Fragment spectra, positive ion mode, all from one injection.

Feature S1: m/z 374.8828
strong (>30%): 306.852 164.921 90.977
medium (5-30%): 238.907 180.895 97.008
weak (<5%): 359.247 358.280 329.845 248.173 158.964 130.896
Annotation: Likely inorganic or metal-containing ion. The spectrum may be mixed. Retention 1980 s. CE 27.5.

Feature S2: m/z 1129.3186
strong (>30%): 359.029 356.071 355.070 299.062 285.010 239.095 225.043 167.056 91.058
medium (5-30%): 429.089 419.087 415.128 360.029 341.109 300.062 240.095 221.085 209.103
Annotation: Likely siloxane background ion. Retention 1081 s. CE 27.5.

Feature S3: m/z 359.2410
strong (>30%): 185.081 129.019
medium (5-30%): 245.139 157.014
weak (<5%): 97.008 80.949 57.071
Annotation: Best ion formula, uncertain: C17H36NaO6+. Another ion of the same compound would help confirm this. Retention 1810 s. CE 27.5.

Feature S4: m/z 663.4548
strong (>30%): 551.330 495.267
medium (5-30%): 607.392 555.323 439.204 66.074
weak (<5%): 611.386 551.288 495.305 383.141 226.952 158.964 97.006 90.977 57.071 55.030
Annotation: Likely Tris(2,4-di-tert-butylphenyl)phosphate, CC(C)(C)c1ccc(OP(=O)(Oc2ccc(C(C)(C)C)cc2C(C)(C)C)Oc2ccc(C(C)(C)C)cc2C(C)(C)C)c(C(C)(C)C)c1 (C42H63O4P, [M+H]+). Class: Organic phosphoric acids and derivatives. Retention 1237 s. CE 27.5.
Ranked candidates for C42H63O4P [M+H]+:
  Tris(2,4-di-tert-butylphenyl)phosphate, CC(C)(C)c1ccc(OP(=O)(Oc2ccc(C(C)(C)C)cc2C(C)(C)C)Oc2ccc(C(C)(C)C)cc2C(C)(C)C)c(C(C)(C)C)c1: 0.77
  tris(3,5-ditert-butylphenyl) phosphate, CC(C)(C)c1cc(OP(=O)(Oc2cc(C(C)(C)C)cc(C(C)(C)C)c2)Oc2cc(C(C)(C)C)cc(C(C)(C)C)c2)cc(C(C)(C)C)c1: 0.04
  not listed: 0.19
Assigned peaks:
  m/z 607.392 C38H56O4P+
  m/z 551.330 C34H48O4P+
  m/z 495.267 C30H40O4P+
  m/z 439.204 C26H32O4P+
  m/z 383.141 C22H24O4P+

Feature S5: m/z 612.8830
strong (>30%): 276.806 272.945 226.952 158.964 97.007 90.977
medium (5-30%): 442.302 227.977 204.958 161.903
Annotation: Likely inorganic or metal-containing ion. Retention 1981 s. CE 27.5.

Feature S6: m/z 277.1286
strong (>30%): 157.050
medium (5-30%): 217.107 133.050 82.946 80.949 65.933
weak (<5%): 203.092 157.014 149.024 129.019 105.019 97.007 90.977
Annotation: Likely Triethyl citrate, CCOC(=O)CC(O)(CC(=O)OCC)C(=O)OCC (C12H20O7, [M+H]+). Class: Carboxylic acids and derivatives. Retention 1255 s. CE 27.5.
Ranked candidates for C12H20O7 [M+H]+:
  Triethyl citrate, CCOC(=O)CC(O)(CC(=O)OCC)C(=O)OCC: 0.88
  not listed: 0.12
Assigned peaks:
  m/z 217.107 C10H17O5+
  m/z 157.050 C7H9O4+
  m/z 133.050 C5H9O4+
  m/z 129.019 C5H5O4+

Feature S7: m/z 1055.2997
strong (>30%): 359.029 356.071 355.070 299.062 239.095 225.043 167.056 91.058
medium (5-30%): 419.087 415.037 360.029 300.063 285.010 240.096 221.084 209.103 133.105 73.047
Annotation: Likely siloxane background ion. Retention 1036 s. CE 27.5.

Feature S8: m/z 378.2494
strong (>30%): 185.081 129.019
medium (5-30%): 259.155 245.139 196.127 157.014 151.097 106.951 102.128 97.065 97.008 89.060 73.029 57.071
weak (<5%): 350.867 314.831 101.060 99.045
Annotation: Likely Tributyl citrate, CCCCOC(=O)CC(O)(CC(=O)OCCCC)C(=O)OCCCC (C18H32O7, [M+NH4]+). Class: Carboxylic acids and derivatives. Retention 1287 s. CE 27.5.
Ranked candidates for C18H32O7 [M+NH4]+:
  Tributyl citrate, CCCCOC(=O)CC(O)(CC(=O)OCCCC)C(=O)OCCCC: 0.77
  tris(2-methylpropyl) 2-hydroxypropane-1,2,3-tricarboxylate, CC(C)COC(=O)CC(O)(CC(=O)OCC(C)C)C(=O)OCC(C)C: 0.05
  not listed: 0.18
Assigned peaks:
  m/z 259.155 C13H23O5+
  m/z 245.139 C12H21O5+ (piece *C(O)(CC(=O)OCCCC)C(=O)OCCCC)
  m/z 185.081 C9H13O4+
  m/z 157.014 C6H5O5+
  m/z 151.097 C6H15O4+
  m/z 129.019 C5H5O4+
  m/z 101.060 C5H9O2+ (piece *C(=O)OCCCC)
  m/z 99.045 C5H7O2+
  m/z 97.065 C6H9O+
  m/z 89.060 C4H9O2+
  m/z 73.029 C3H5O2+
  m/z 57.071 C4H9+ (piece *CCCC)

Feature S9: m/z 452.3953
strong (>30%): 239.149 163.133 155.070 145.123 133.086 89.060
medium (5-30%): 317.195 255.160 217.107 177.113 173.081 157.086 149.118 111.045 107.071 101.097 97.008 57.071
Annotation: Likely formula C24H50O6 ([M+NH4]+, ion C24H54NO6+). The spectrum may be mixed. Retention 1285 s. CE 27.5.
Ranked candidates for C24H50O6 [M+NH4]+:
  CCCCCCCCCCCCCCOCCOCCOCCOCCOCCO: 0.15
  CCCCCCCCCCOCCOCCOCCOCCOCCOCCCC: 0.09
  not listed: 0.76
Assigned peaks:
  m/z 239.149 C10H23O6+
  m/z 173.081 C8H13O4+
  m/z 163.133 C8H19O3+
  m/z 157.086 C8H13O3+
  m/z 155.070 C8H11O3+
  m/z 149.118 C7H17O3+
  m/z 145.123 C8H17O2+
  m/z 111.045 C6H7O2+
  m/z 107.071 C4H11O3+
  m/z 101.097 C6H13O+
  m/z 57.071 C4H9+

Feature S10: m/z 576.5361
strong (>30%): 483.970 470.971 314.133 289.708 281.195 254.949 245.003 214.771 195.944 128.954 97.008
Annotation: Likely inorganic or metal-containing ion. Retention 1139 s. CE 27.5.

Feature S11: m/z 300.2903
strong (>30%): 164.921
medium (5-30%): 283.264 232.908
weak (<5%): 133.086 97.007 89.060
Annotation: Best ion formula, uncertain: C18H38NO2+. Much of the strong signal is not assigned to this ion. The spectrum may be mixed. Retention 1980 s. CE 27.5.

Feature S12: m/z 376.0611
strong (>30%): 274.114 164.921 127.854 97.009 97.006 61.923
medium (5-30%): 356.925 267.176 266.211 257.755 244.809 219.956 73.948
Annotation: Likely inorganic or metal-containing ion. Retention 2016 s. CE 27.5.

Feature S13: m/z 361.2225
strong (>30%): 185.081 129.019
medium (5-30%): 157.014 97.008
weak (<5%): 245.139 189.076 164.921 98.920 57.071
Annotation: Likely Tributyl citrate, CCCCOC(=O)CC(O)(CC(=O)OCCCC)C(=O)OCCCC (C18H32O7, [M+H]+). Class: Carboxylic acids and derivatives. Retention 1147 s. CE 27.5.
Ranked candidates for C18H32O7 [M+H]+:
  Tributyl citrate, CCCCOC(=O)CC(O)(CC(=O)OCCCC)C(=O)OCCCC: 0.82
  tris(2-methylpropyl) 2-hydroxypropane-1,2,3-tricarboxylate, CC(C)COC(=O)CC(O)(CC(=O)OCC(C)C)C(=O)OCC(C)C: 0.05
  not listed: 0.13
Assigned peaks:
  m/z 185.081 C9H13O4+
  m/z 157.014 C6H5O5+
  m/z 129.019 C5H5O4+

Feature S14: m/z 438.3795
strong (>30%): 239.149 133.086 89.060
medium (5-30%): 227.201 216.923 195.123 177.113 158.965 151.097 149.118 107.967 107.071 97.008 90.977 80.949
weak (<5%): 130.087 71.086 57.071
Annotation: Likely formula C23H48O6 ([M+NH4]+, ion C23H52NO6+). Class: Organooxygen compounds. Retention 1612 s. CE 27.5.
Ranked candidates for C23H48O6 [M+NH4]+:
  2-[2-[2-[2-(2-tridecoxyethoxy)ethoxy]ethoxy]ethoxy]ethanol, CCCCCCCCCCCCCOCCOCCOCCOCCOCCO: 0.13
  CCCCCCCCCCCC(C)OCCOCCOCCOCCOCCO (in silico): 0.08
  CCCCCCCC(CCCCC)OCCOCCOCCOCCOCCO: 0.03
  not listed: 0.76
Assigned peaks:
  m/z 239.149 C10H23O6+
  m/z 227.201 C14H27O2+
  m/z 195.123 C8H19O5+
  m/z 151.097 C6H15O4+
  m/z 149.118 C7H17O3+
  m/z 107.071 C4H11O3+

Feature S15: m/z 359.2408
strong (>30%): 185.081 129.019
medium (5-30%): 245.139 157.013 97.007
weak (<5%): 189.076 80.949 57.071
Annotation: Best ion formula, uncertain: C17H36NaO6+. Another ion of the same compound would help confirm this. Retention 1736 s. CE 27.5.

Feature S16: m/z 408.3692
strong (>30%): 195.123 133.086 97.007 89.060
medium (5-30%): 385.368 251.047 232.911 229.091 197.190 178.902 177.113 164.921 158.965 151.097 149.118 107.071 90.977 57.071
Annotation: Best ion formula, uncertain: C22H50NO5+. Retention 1163 s. CE 27.5.
Ranked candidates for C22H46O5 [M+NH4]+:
  2-[2-[2-(2-tetradecoxyethoxy)ethoxy]ethoxy]ethanol, CCCCCCCCCCCCCCOCCOCCOCCOCCO: 0.39
  CCCCCCCCCCCCC(C)OCCOCCOCCOCCO (in silico): 0.03
  not listed: 0.58
Assigned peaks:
  m/z 197.190 C13H25O+
  m/z 195.123 C8H19O5+
  m/z 151.097 C6H15O4+
  m/z 149.118 C7H17O3+
  m/z 107.071 C4H11O3+
  m/z 57.071 C4H9+

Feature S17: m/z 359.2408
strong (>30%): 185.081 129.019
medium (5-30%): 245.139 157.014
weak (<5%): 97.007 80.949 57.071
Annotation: Best ion formula, uncertain: C17H36NaO6+. Another ion of the same compound would help confirm this. Retention 1779 s. CE 27.5.

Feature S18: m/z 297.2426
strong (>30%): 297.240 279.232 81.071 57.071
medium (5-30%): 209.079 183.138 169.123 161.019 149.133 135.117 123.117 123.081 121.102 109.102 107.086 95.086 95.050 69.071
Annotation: Precursor loses H2O to 279.232. Fragments with one fitting formula: 169.123 C10H17O2+, 149.133 C11H17+, 135.117 C10H15+, 123.117 C9H15+, 123.081 C8H11O+, 121.102 C9H13+, 109.102 C8H13+, 107.086 C8H11+, 95.086 C7H11+, 95.050 C6H7O+, 81.071 C6H9+. The spectrum may be mixed. Retention 1843 s. CE 27.5.

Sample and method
Species: Homo sapiens
Instrument: Thermo Q Exactive Orbitrap
Study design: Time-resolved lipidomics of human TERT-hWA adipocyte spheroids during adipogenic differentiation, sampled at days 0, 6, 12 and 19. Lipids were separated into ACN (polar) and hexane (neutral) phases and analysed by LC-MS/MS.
Sample: treatment: adipogenic differentiation cocktail; method: ACN phase; reversed phase C18; positive mode; strain: TERT-hWA; material: Adipocyte spheroids; extract: ACN phase; time: day 12
Title: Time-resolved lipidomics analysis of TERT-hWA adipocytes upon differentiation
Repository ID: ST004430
